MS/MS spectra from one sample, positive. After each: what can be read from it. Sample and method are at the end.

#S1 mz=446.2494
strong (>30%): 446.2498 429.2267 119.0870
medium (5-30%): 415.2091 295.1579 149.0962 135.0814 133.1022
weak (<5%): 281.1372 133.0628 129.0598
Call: Formula candidates: C26H34F2NO3+, score 0.20. Low-mass fragments fit 135.0814 C9H11O+, 133.1022 C10H13+. Observed at 53 s.

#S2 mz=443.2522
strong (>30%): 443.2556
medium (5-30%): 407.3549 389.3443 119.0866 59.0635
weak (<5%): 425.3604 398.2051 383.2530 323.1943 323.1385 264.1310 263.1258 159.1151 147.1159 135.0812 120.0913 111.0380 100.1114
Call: Low-mass fragments fit 135.0812 C9H11O+, 119.0866 C9H11+. Observed at 55 s.

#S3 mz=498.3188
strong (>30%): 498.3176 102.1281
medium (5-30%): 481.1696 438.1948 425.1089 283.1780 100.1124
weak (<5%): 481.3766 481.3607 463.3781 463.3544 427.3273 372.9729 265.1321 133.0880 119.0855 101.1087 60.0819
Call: Low-mass fragments fit 119.0855 C9H11+, 102.1281 C6H16N+, 100.1124 C6H14N+, 60.0819 C3H10N+. Observed at 59 s.

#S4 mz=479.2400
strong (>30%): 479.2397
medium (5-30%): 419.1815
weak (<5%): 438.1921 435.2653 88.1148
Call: Best ion formula, uncertain: C27H36NaO6+. A better scan would help confirm this. Observed at 58 s.

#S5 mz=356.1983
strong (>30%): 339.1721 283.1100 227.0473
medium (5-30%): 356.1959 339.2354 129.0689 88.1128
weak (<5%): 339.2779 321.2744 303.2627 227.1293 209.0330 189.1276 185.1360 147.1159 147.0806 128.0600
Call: Formula candidates: C18H31NO4P+, score 0.24; C23H27NNaO+, score 0.09. Neutral losses: NH3 to 339.1721. Low-mass fragments fit 88.1128 C5H14N+. Observed at 63 s.

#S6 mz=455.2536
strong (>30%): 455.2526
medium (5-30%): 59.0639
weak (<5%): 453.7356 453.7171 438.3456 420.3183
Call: Best ion formula, uncertain: C26H35N2O5+. Another ion of the same compound would help confirm this. Observed at 53 s.

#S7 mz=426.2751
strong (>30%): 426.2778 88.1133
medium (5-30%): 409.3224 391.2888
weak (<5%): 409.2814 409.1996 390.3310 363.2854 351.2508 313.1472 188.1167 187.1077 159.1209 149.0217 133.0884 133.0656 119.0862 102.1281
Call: Formula candidates: C25H36N3O3+, score 0.13. Low-mass fragments fit 119.0862 C9H11+, 88.1133 C5H14N+. Observed at 61 s.

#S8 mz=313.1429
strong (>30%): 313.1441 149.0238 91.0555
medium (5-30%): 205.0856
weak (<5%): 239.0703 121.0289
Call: [M+H]+ of C19H20O4; probably Benzyl butyl phthalate, CCCCOC(=O)c1ccccc1C(=O)OCc1ccccc1 or a near isomer. (p = 0.81). Observed at 60 s.
Peak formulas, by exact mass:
  91.0555 = C7H7+
  149.0238 = C8H5O3+
  205.0856 = C12H13O3+
  313.1441 = C19H21O4+ (precursor)
Candidates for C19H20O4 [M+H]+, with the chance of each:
  Benzyl butyl phthalate, CCCCOC(=O)c1ccccc1C(=O)OCc1ccccc1: 45%
  something else: 55%

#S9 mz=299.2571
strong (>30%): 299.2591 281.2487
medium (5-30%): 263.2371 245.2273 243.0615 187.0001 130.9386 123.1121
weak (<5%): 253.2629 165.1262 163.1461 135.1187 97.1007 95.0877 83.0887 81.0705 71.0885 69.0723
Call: Likely formula C18H34O3 ([M+H]+, ion C18H35O3+). A better scan would help confirm this. (p = 0.77). Observed at 60 s.
Peak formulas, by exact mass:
  81.0705 = C6H9+
  245.2273 = C18H29+ (3 H2O lost)
  263.2371 = C18H31O+ (2 H2O lost)
  281.2487 = C18H33O2+ (H2O lost)
  299.2591 = C18H35O3+ (precursor)
Candidates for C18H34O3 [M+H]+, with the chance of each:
  10-Oxooctadecanoic acid, CCCCCCCCC(=O)CCCCCCCCC(=O)O: 12%
  12-Oxooctadecanoic acid, CCCCCCC(=O)CCCCCCCCCCC(=O)O: 6%
  4-Oxooctadecanoic acid, CCCCCCCCCCCCCCC(=O)CCC(=O)O: 3%
  something else: 79%

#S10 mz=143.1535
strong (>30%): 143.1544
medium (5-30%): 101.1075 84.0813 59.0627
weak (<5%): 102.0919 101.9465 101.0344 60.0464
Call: Likely formula C8H18N2 ([M+H]+, ion C8H19N2+). (p = 0.87). Observed at 63 s.
Peak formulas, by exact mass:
  84.0813 = C5H10N+ (C3H9N lost)
  101.1075 = C5H13N2+ (C3H6 lost)
  143.1544 = C8H19N2+ (precursor)
Candidates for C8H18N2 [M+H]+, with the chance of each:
  N,N'-di(propan-2-yl)ethene-1,2-diamine, CC(C)NC=CNC(C)C: 6%
  N,N'-di(propan-2-yl)ethanimidamide, CC(=NC(C)C)NC(C)C: 6%
  something else: 88%

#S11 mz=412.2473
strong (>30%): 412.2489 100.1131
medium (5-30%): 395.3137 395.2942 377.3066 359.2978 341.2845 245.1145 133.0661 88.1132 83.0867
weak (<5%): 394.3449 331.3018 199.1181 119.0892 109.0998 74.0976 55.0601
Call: Formula candidates: C25H34NO4+, score 0.41; C18H39NO7P+, score 0.14. Low-mass fragments fit 100.1131 C6H14N+, 88.1132 C5H14N+, 83.0867 C6H11+. Observed at 64 s.

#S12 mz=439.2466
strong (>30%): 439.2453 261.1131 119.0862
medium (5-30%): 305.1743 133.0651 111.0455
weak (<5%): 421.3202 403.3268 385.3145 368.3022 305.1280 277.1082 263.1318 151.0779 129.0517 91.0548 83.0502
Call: Best ion formula, uncertain: C27H35O5+. (p = 0.57). Observed at 55 s.
Peak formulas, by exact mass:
  119.0862 = C9H11+
  133.0651 = C9H9O+
  261.1131 = C15H17O4+
  305.1743 = C18H25O4+
  439.2453 = C27H35O5+ (precursor)

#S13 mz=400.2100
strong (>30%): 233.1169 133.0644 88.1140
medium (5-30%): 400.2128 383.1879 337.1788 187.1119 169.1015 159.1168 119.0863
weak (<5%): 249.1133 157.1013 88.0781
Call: Best ion formula, uncertain: C23H30NO5+. (p = 0.72). Observed at 61 s.
Peak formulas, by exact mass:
  119.0863 = C9H11+
  133.0644 = C9H9O+
  157.1013 = C12H13+
  159.1168 = C12H15+
  169.1015 = C13H13+
  187.1119 = C13H15O+
  233.1169 = C14H17O3+
  337.1788 = C22H25O3+ (CH5NO2 lost)
  383.1879 = C23H27O5+ (NH3 lost)
  400.2128 = C23H30NO5+ (precursor)

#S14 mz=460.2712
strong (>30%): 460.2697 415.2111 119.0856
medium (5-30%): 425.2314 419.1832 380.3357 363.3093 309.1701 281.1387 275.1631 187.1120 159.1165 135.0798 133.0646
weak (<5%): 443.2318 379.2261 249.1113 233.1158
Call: Best ion formula, uncertain: C26H38NO6+. A better scan would help confirm this. (p = 0.61). Observed at 64 s.
Peak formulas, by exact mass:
  119.0856 = C9H11+
  133.0646 = C9H9O+
  159.1165 = C12H15+
  187.1120 = C13H15O+
  281.1387 = C15H21O5+
  309.1701 = C17H25O5+
  379.2261 = C25H31O3+ (CH7NO3 lost)
  415.2111 = C24H31O6+ (C2H7N lost)
  425.2314 = C26H33O5+ (H2O + NH3 lost)
  460.2697 = C26H38NO6+ (precursor)

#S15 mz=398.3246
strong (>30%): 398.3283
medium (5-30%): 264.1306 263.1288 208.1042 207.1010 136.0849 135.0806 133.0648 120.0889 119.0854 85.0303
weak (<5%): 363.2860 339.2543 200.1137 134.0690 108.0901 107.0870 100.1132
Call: Best ion formula, uncertain: C23H44NO4+. Observed at 64 s.

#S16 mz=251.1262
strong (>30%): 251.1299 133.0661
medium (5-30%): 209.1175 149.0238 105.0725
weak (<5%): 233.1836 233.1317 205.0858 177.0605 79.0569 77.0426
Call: Likely formula C14H18O4 ([M+H]+, ion C14H19O4+). (p = 0.80). Observed at 52 s.
Peak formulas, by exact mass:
  133.0661 = C9H9O+
  149.0238 = C8H5O3+
  209.1175 = C12H17O3+ (C2H2O lost)
  251.1299 = C14H19O4+ (precursor)

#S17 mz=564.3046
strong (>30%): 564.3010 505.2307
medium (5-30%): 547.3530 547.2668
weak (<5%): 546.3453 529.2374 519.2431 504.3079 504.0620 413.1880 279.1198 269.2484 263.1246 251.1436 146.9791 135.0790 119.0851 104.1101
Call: Neutral losses: C3H9N to 505.2307. Low-mass fragments fit 119.0851 C9H11+. Observed at 64 s.

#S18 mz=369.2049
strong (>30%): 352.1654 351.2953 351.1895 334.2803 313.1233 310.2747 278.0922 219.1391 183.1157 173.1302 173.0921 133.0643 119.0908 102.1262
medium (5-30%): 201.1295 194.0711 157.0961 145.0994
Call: Best ion formula, uncertain: C23H29O4+. A better scan would help confirm this. Observed at 61 s.

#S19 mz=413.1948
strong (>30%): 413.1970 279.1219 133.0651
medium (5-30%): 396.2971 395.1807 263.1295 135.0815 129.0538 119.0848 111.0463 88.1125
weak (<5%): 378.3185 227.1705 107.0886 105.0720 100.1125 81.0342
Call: Likely formula C24H28O6 ([M+H]+, ion C24H29O6+). (p = 0.89). Observed at 53 s.
Peak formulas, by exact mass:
  133.0651 = C9H9O+
  135.0815 = C9H11O+
  263.1295 = C15H19O4+
  279.1219 = C15H19O5+
  413.1970 = C24H29O6+ (precursor)

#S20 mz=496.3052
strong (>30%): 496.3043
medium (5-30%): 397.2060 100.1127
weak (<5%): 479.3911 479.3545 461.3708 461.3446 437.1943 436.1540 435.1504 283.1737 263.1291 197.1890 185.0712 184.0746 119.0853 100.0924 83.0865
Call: Low-mass fragments fit 119.0853 C9H11+, 100.1127 C6H14N+, 83.0865 C6H11+. Observed at 56 s.

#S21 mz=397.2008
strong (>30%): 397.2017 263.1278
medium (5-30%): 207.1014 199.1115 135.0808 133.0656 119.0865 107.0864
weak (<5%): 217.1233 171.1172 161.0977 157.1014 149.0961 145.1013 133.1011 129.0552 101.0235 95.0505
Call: Best ion formula, uncertain: C24H29O5+. (p = 0.58). Observed at 63 s.
Peak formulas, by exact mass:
  101.0235 = C4H5O3+
  107.0864 = C8H11+
  119.0865 = C9H11+
  129.0552 = C6H9O3+
  133.0656 = C9H9O+
  133.1011 = C10H13+
  135.0808 = C9H11O+
  145.1013 = C11H13+
  149.0961 = C10H13O+
  157.1014 = C12H13+
  171.1172 = C13H15+
  199.1115 = C14H15O+
  207.1014 = C12H15O3+
  217.1233 = C14H17O2+
  263.1278 = C15H19O4+
  397.2017 = C24H29O5+ (precursor)
Candidates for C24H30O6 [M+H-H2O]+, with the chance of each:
  Dimethyldibenzylidene sorbitol, Cc1ccc(C2OC3COC(c4ccc(C)c(C)c4)OC3C(C(O)CO)O2)cc1C: 10%
  Cc1cc(C)cc(C2OC3COC(c4cc(C)cc(C)c4)OC3C(C(O)CO)O2)c1: 3%
  something else: 87%

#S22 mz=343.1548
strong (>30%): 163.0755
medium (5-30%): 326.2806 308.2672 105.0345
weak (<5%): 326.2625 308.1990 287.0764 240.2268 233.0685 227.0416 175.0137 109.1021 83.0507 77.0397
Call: Best ion formula, uncertain: C20H23O5+. Another ion of the same compound would help confirm this. (p = 0.84). Observed at 55 s.
Peak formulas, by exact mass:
  105.0345 = C7H5O+
  163.0755 = C10H11O2+

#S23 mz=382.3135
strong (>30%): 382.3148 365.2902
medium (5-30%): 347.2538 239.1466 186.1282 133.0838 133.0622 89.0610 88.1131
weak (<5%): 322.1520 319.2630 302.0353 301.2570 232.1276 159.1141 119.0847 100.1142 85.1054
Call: Likely formula C19H40O6 ([M+NH4]+, ion C19H44NO6+). A better scan would help confirm this. (p = 0.70). Observed at 58 s.
Peak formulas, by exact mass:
  365.2902 = C19H41O6+ (NH3 lost)
  382.3148 = C19H44NO6+ (precursor)
Candidates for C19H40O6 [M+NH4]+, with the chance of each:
  CC(C)CCCCCCOCCOCCOCCOCCOCCO: 6%
  3,6,9,12,15-Pentaoxatetracosan-1-ol, CCCCCCCCCOCCOCCOCCOCCOCCO: 4%
  CCC(C)CCCCCOCCOCCOCCOCCOCCO: 4%
  something else: 86%

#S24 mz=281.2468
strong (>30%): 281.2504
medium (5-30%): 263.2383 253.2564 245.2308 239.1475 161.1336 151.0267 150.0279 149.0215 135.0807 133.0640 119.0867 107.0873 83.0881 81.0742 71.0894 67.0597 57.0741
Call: The ion is C18H33O2+. A better scan would help confirm this. Observed at 60 s.

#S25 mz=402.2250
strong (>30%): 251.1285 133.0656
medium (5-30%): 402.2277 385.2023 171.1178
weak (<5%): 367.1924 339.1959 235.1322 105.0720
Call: Best ion formula, uncertain: C23H32NO5+. (p = 0.67). Observed at 52 s.
Peak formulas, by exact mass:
  133.0656 = C9H9O+
  171.1178 = C13H15+
  235.1322 = C14H19O3+
  251.1285 = C14H19O4+
  367.1924 = C23H27O4+ (H2O + NH3 lost)
  385.2023 = C23H29O5+ (NH3 lost)
  402.2277 = C23H32NO5+ (precursor)

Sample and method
Run type: pooled QC
Method: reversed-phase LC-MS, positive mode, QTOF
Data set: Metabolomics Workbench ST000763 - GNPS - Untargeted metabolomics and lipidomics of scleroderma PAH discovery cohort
